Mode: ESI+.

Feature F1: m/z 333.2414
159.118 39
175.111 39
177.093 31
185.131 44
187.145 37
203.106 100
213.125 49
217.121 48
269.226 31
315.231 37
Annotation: Composition C21H33O3+; not identified further. It comes off at 3.8 min.

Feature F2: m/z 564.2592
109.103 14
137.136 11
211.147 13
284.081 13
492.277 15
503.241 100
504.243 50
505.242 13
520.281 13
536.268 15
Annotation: No annotation. It comes off at 7.5 min.

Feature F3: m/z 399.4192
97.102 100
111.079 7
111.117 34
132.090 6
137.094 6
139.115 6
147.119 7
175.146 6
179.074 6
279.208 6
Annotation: Ion formula probably C26H55O2+. It comes off at 9.1 min.

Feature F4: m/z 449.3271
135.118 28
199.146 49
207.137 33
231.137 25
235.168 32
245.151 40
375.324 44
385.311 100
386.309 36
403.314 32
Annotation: Ion formula probably C27H45O5+. A better scan would help confirm this. It comes off at 6.7 min.

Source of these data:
Species: Atta texana
MS platform: maXis
Material: fungus garden
Extract: dichloromethane-methanol (2:1)
Setting: fungus garden layer B
Method: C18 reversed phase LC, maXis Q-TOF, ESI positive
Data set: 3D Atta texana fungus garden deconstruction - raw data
Tags: Atta texana, Fungus-growing Atta texana
Repository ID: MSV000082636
